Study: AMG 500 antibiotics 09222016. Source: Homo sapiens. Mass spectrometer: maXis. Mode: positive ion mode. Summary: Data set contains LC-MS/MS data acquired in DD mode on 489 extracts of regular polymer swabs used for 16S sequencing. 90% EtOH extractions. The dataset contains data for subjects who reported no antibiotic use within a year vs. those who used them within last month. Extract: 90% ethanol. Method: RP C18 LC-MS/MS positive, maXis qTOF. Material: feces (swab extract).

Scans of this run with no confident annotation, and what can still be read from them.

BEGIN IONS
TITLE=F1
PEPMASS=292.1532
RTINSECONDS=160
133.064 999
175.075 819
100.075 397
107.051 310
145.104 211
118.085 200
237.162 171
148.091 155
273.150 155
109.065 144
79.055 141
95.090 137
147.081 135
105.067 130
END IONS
C16H22NO4+; most likely C16H21NO4 as [M+H]+. No structure assigned.
Fragment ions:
  m/z 79.055 C6H7+
  m/z 100.075 C5H10NO+ (C11H12O3 lost)
  m/z 109.065 C7H9O+ (C9H13NO3 lost)
  m/z 118.085 C5H12NO2+ (C11H10O2 lost)
  m/z 133.064 C9H9O+ (C7H13NO3 lost)
  m/z 147.081 C10H11O+ (C6H11NO3 lost)
  m/z 175.075 C11H11O2+ (C5H11NO2 lost)

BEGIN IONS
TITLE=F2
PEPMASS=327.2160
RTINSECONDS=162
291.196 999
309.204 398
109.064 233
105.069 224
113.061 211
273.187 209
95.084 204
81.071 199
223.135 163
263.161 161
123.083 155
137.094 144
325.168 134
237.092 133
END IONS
Best ion formula, uncertain: C18H31O5+.

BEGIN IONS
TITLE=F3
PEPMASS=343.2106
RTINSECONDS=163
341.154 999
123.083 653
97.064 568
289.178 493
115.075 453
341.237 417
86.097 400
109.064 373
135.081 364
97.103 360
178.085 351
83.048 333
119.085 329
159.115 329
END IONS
Neutral losses: 3 H2O to 289.178. Fragments with one fitting formula: 119.085 C9H11+, 115.075 C6H11O2+, 109.064 C7H9O+, 97.064 C6H9O+.
